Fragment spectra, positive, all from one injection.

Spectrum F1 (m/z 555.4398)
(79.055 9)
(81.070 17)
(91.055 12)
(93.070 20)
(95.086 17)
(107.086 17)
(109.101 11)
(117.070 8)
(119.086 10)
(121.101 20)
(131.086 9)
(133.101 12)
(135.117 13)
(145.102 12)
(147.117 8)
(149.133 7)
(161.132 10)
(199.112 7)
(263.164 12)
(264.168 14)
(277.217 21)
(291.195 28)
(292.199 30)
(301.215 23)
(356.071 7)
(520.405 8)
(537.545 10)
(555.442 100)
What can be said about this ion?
By mass alone: 121.101 C9H13+, 107.086 C8H11+, 95.086 C7H11+, 93.070 C7H9+, 81.070 C6H9+. No confident formula. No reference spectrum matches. Eluted at 6.9 min.

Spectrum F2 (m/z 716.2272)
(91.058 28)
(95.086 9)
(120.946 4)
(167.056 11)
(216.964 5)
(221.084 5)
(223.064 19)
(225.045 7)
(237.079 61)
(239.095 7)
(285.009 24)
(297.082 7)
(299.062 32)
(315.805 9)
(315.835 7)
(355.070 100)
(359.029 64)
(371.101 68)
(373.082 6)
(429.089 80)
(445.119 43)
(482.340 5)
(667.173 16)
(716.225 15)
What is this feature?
Likely siloxane background ion. (p = 0.95). Eluted at 6.8 min.

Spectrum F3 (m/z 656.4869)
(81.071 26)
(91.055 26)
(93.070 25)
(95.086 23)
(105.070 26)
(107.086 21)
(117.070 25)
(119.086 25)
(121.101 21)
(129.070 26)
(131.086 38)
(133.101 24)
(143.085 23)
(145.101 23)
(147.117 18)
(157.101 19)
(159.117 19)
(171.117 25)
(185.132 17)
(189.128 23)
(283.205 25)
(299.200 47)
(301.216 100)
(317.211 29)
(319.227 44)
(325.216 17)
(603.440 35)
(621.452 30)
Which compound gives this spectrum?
Precursor loses H2O + NH3 to 621.452. By mass alone: 131.086 C10H11+, 129.070 C10H9+, 105.070 C8H9+, 91.055 C7H7+, 81.071 C6H9+. Commonly read as 91.055 (benzyl or tropylium), though other structures fit. Tentative formulas, best first: C40H66NO6+ 0.29. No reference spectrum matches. Eluted at 6.8 min.

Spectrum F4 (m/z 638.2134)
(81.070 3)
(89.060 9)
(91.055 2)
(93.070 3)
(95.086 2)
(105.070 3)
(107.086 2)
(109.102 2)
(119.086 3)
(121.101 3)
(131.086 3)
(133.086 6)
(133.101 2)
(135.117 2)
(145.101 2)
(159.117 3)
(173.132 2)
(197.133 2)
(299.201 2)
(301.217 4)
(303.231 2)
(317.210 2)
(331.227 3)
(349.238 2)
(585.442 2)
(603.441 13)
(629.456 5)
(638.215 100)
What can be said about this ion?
By mass alone: 133.086 C6H13O3+, 131.086 C10H11+, 121.101 C9H13+, 105.070 C8H9+, 89.060 C4H9O2+. Commonly read as 133.086 (polyethylene glycol unit), 89.060 (polyethylene glycol unit), though other structures fit. No confident formula. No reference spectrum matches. Eluted at 6.9 min.

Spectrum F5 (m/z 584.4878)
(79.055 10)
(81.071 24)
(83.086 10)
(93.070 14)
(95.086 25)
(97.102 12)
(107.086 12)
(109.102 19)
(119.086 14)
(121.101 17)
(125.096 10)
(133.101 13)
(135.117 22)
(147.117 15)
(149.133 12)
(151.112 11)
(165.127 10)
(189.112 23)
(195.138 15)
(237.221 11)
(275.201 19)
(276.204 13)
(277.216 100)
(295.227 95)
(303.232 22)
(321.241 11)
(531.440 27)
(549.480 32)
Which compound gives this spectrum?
Best ion formula, uncertain: C34H66NO6+. (p = 0.54). Eluted at 6.8 min.

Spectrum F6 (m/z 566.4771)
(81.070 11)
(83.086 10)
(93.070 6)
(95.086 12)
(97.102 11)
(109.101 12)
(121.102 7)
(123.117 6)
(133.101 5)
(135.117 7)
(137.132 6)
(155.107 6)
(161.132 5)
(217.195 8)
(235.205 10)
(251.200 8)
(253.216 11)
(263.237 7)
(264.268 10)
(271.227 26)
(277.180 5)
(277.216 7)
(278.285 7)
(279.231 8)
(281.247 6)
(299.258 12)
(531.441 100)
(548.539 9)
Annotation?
Precursor loses H2O + NH3 to 531.441. Best ion formula, uncertain: C34H64NO5+. (p = 0.59). Eluted at 7.0 min.

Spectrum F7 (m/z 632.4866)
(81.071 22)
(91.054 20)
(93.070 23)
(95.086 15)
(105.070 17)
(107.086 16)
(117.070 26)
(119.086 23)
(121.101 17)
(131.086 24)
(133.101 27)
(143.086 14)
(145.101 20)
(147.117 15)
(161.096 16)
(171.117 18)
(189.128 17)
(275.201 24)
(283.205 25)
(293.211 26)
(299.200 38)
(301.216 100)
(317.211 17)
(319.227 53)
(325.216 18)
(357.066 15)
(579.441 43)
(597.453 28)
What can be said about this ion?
By mass alone: 133.101 C10H13+, 131.086 C10H11+, 119.086 C9H11+, 117.070 C9H9+, 93.070 C7H9+. Tentative formulas, best first: C38H66NO6+ 0.26. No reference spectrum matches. Eluted at 6.8 min.

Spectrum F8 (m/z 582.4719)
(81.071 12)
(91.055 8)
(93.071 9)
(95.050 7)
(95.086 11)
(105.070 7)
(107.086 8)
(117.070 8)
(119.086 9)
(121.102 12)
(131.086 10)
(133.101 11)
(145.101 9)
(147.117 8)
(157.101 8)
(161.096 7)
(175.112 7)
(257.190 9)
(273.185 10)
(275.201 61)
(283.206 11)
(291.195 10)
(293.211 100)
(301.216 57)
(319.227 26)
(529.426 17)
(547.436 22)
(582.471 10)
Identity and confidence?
Precursor loses H2O + NH3 to 547.436. By mass alone: 133.101 C10H13+, 131.086 C10H11+, 121.102 C9H13+, 95.086 C7H11+, 81.071 C6H9+. Tentative formulas, best first: C34H64NO6+ 0.84. The first would be C34H60O6 as [M+NH4]+. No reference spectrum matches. Eluted at 6.9 min.

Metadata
Species: Rivularia
MS platform: Q Exactive
Sample: method: metabolomics LC-MS/MS, positive mode, Q Exactive
Data set: Native Metabolomics Protease Inhibitor Screening of Cyanobacteria Extracts
Repository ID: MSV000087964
